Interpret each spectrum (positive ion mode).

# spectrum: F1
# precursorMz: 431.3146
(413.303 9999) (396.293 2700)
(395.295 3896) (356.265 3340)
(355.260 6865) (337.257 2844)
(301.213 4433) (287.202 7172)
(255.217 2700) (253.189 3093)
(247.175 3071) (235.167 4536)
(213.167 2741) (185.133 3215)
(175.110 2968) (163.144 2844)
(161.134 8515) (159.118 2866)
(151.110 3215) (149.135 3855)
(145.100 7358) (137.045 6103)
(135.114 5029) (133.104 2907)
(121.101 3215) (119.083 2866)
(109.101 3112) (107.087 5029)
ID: The ion is C27H43O4+. Elutes at 7.6 min.

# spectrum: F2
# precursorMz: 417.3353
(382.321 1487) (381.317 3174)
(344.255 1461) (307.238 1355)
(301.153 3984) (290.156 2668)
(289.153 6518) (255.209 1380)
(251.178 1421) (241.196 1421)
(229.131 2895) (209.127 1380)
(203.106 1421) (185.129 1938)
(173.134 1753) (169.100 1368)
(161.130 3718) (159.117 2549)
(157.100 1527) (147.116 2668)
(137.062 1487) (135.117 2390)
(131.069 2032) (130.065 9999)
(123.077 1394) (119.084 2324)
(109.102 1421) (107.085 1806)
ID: Ion formula probably C27H45O3+. Much of the strong signal is not assigned to this ion. Elutes at 7.7 min.

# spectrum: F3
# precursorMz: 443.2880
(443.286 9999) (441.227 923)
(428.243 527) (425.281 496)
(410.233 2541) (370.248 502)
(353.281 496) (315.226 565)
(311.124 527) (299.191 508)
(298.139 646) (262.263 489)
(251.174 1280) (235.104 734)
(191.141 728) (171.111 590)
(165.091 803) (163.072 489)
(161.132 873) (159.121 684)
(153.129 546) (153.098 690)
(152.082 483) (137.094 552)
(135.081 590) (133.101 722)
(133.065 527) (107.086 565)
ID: Ion formula probably C26H39N2O4+. A better scan would help confirm this. Elutes at 7.7 min.

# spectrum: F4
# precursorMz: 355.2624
(337.253 2286) [C24H33O+ (loss of H2O)] (287.196 1793)
(275.200 3027) [C18H27O2+ (loss of C6H8)] (261.187 2203)
(247.167 2418) [C16H23O2+ (loss of C8H12)] (241.202 2368)
(229.204 2451) (215.176 2763)
(203.180 1875) [C15H23+ (loss of C9H12O2)] (201.164 1957) [C15H21+ (loss of C9H14O2)]
(199.144 1859) (193.123 2088) [C12H17O2+ (loss of C12H18)]
(187.146 3322) [C14H19+ (loss of C10H16O2)] (173.134 2352)
(163.110 1793) (161.133 9999) [C12H17+ (loss of C12H18O2)]
(159.114 3340) (149.132 2895) [C11H17+]
(147.116 8666) [C11H15+] (143.085 2121) [C11H11+]
(135.118 3503) [C10H15+] (133.100 7284) [C10H13+]
(131.083 2352) (121.101 2517) [C9H13+]
(119.086 3833) [C9H11+] (109.100 5493) [C8H13+]
(107.086 2121) [C8H11+] (105.069 3618) [C8H9+]
ID: Ion C24H35O2+, likely [M+H-2H2O]+ of C24H38O4; structure open. Confidence 0.85. Elutes at 7.8 min.
Structure candidates for C24H38O4 [M+H-2H2O]+, most likely first: 0.07 3alpha,12beta-Dihydroxy-5beta-chol-9(11)-en-24-oic Acid, CC(CCC(=O)O)C1CCC2C3CCC4CC(O)CCC4(C)C3=CC(O)C12C | 0.03 CC(CCC(=O)O)C1CCC2C3C(O)CC4CCC=CC4(C)C3CC(O)C12C | 0.90 something else

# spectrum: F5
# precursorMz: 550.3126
(550.313 9999) [C31H45NNaO6+ (precursor)] (548.365 568)
(548.284 867) (547.371 991)
(547.318 895) (533.308 821)
(532.307 776) (493.311 664)
(492.305 698) (433.327 557)
(422.231 597) (339.273 687)
(295.228 557) (267.209 625)
(237.152 557) (217.195 765) [C16H25+]
(189.164 804) [C14H21+] (180.101 782) [C10H14NO2+]
(179.145 613) (177.126 597)
(161.134 956) (159.117 968) [C12H15+]
(149.097 715) [C10H13O+] (147.116 1092) [C11H15+]
(139.110 669) (137.131 630)
(111.078 585) [C5H12NaO+] (110.106 748)
ID: Ion C31H45NNaO6+, likely [M+Na]+ of C31H45NO6; structure open. This ion alone may not settle the call. Confidence 0.83. Elutes at 7.8 min.

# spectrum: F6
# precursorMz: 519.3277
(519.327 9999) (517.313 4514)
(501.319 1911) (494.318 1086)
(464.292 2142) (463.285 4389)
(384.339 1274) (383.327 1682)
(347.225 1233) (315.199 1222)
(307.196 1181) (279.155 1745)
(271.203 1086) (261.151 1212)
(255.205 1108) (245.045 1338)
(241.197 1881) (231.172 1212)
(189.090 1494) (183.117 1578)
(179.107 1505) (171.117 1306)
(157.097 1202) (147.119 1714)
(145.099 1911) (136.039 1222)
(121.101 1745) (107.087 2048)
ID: Losses from the precursor: H2O to 501.319. Low-mass fragments fit 171.117 C13H15+, 121.101 C9H13+. Elutes at 7.8 min.

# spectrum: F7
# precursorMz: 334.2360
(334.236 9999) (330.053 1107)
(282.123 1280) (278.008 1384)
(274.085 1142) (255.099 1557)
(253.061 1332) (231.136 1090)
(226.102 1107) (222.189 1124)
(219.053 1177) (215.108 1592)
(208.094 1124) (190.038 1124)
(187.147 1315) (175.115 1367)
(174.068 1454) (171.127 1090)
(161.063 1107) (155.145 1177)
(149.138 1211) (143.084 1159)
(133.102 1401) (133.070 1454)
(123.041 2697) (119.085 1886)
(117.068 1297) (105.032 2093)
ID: Ion formula probably C20H32NO3+. A better scan would help confirm this. Much of the strong signal is not assigned to this ion. Elutes at 7.9 min.

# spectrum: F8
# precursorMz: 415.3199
(415.320 6254) [C27H43O3+ (precursor)] (397.310 8163) [C27H41O2+ (loss of H2O)]
(395.290 2771) (381.316 2715)
(303.229 4531) [C20H31O2+ (loss of C7H12O)] (290.225 2715)
(289.212 2973) (271.202 2934)
(269.190 3908) [C19H25O+ (loss of C8H18O2)] (253.192 3999) [C19H25+ (loss of C8H18O3)]
(251.183 3503) (227.181 3798)
(215.181 4458) [C16H23+] (210.138 2678)
(201.164 2861) [C15H21+] (199.152 3523)
(197.131 3357) [C15H17+] (177.163 3047) [C13H21+]
(161.129 5414) (159.117 9999) [C12H15+]
(153.067 3357) (147.116 8402) [C11H15+]
(145.102 5781) [C11H13+] (143.086 2605) [C11H11+]
(135.116 2954) [C10H15+] (134.105 2678)
(133.102 5229) (131.086 2697) [C10H11+]
ID: Ion C27H43O3+, likely [M+H-2H2O]+ of C27H46O5; structure open. Confidence 0.82. Elutes at 7.9 min.

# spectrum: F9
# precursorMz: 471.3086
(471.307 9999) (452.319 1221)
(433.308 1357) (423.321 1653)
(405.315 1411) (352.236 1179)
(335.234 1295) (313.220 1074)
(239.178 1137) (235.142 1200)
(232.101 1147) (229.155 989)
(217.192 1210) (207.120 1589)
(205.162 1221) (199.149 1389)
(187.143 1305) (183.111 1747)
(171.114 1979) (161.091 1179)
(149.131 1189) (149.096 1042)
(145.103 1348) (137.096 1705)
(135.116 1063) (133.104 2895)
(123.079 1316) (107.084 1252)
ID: Ion formula probably C27H44NaO5+. This ion alone may not settle the call. Elutes at 8.0 min.

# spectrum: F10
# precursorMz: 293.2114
(287.184 726) (273.184 693)
(247.005 715) (243.050 715)
(231.109 781) (220.120 1254)
(219.136 737) [C14H19O2+ (loss of C4H10O)] (217.195 748) [C16H25+ (loss of C2H4O3)]
(217.148 803) (211.107 792)
(201.056 924) (197.053 704)
(195.072 759) (187.098 770)
(170.117 990) (151.111 9999) [C10H15O+ (loss of C8H14O2)]
(143.044 737) (143.003 693)
(136.846 770) (135.053 682)
(123.083 737) (120.046 1089)
(119.082 781) (117.068 1705) [C9H9+ (loss of C9H20O3)]
(110.060 748) (108.080 770)
(107.058 792) (105.069 770) [C8H9+ (loss of C10H20O3)]
ID: Ion formula probably C18H29O3+. Confidence 0.76. Elutes at 8.0 min.
Structure candidates for C18H28O3 [M+H]+, most likely first: 0.22 Mueggelone, CCC=CCC1OC1C=CC1CCCCCCCC(=O)O1 | 0.04 12,13(S)-EOTrE, CCC=CCC1OC1=CC=CCCCCCCCC(=O)O | 0.74 something else

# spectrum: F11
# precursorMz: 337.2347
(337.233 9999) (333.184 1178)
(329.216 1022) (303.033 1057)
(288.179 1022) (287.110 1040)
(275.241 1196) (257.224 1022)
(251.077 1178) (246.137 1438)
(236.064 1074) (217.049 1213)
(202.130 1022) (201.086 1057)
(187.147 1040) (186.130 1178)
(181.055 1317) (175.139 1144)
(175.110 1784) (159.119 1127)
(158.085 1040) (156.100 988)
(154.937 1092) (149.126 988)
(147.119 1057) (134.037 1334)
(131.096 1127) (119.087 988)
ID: Ion formula probably C20H33O4+. A better scan would help confirm this. Much of the strong signal is not assigned to this ion. Elutes at 8.0 min.

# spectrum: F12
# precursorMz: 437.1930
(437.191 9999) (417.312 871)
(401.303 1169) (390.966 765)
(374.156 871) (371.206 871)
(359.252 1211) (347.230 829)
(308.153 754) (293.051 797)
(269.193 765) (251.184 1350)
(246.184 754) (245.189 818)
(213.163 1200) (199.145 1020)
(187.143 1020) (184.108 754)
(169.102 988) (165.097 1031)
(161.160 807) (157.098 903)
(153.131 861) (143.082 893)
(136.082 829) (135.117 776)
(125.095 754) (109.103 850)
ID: Ion formula probably C24H30NaO6+. A better scan would help confirm this. Elutes at 8.0 min.

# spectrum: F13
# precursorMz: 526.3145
(510.311 3200) (509.311 4531)
(508.304 9267) [C31H42NO5+ (loss of H2O)] (492.310 9999)
(490.293 4868) [C31H40NO4+ (loss of 2 H2O)] (355.262 5644) [C24H35O2+ (loss of C7H9NO4)]
(339.267 4912) [C24H35O+ (loss of C7H9NO5)] (337.253 6884) [C24H33O+ (loss of C7H11NO5)]
(321.258 3244) [C24H33+] (319.243 4531) [C24H31+]
(243.175 3376) [C17H23O+] (241.193 3142) [C18H25+]
(236.090 6357) [C12H14NO4+] (223.146 3567) [C17H19+]
(218.080 5175) [C12H12NO3+] (215.176 3625)
(189.127 4021) [C13H17O+] (177.127 4472) [C12H17O+]
(163.112 3947) [C11H15O+] (161.132 6230) [C12H17+]
(159.115 4021) [C12H15+] (149.132 5615) [C11H17+]
(147.117 5424) [C11H15+] (145.102 3713) [C11H13+]
(136.039 3435) [C7H6NO2+] (135.115 3318) [C10H15+]
(133.100 5424) [C10H13+] (109.102 4343) [C8H13+]
ID: Ion formula probably C31H44NO6+. Confidence 0.68. Elutes at 8.1 min.
Structure candidates for C31H43NO6 [M+H]+, most likely first: 0.17 CC(CCC(=O)Nc1ccc(O)c(C(=O)O)c1)C1CCC2C3C(O)CC4CC(=O)CCC4(C)C3CCC12C (in silico) | 0.83 something else

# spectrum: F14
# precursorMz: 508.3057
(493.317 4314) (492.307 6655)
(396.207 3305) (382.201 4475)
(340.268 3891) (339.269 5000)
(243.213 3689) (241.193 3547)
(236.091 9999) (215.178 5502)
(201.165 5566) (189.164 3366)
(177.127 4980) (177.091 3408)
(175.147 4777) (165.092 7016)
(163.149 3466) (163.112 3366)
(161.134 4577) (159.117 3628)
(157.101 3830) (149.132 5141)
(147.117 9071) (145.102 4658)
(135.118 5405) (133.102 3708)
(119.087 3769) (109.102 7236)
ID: Low-mass fragments fit 163.149 C12H19+, 159.117 C12H15+, 157.101 C12H13+, 149.132 C11H17+, 147.117 C11H15+, 133.102 C10H13+, 109.102 C8H13+. Elutes at 8.1 min.

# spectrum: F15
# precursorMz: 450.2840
(334.199 1082) [C19H28NO4+ (loss of C6H12O2)] (332.183 1175) [C19H26NO4+ (loss of C6H14O2)]
(279.231 2666) [C18H31O2+ (loss of C7H9NO4)] (261.222 1831) [C18H29O+ (loss of C7H11NO5)]
(243.207 1754) (175.146 1089) [C13H19+]
(173.132 1599) [C13H17+] (163.148 1128) [C12H19+]
(161.129 1893) (154.050 4575) [C7H8NO3+]
(152.033 1661) [C7H6NO3+] (149.092 1012)
(147.116 2573) [C11H15+] (145.101 1306) [C11H13+]
(137.131 1152) [C10H17+] (137.044 1097)
(136.039 9999) [C7H6NO2+] (135.116 1120) [C10H15+]
(133.102 1886) [C10H13+] (131.086 1399) [C10H11+]
(121.100 1059) [C9H13+] (119.085 989) [C9H11+]
(113.095 1159) [C7H13O+] (109.100 2434) [C8H13+]
(108.043 2588) [C6H6NO+] (107.086 1700) [C8H11+]
(105.072 1313) (95.087 1113) [C7H11+]
ID: Ion formula probably C25H40NO6+. Confidence 0.57. Elutes at 8.3 min.

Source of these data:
Listed for the study as a whole: Homo sapiens, Rattus norvegicus
MS platform: maXis
Preparation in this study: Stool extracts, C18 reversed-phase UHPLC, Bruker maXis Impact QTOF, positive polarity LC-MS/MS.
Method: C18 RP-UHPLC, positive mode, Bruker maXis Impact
Material: stool
Title: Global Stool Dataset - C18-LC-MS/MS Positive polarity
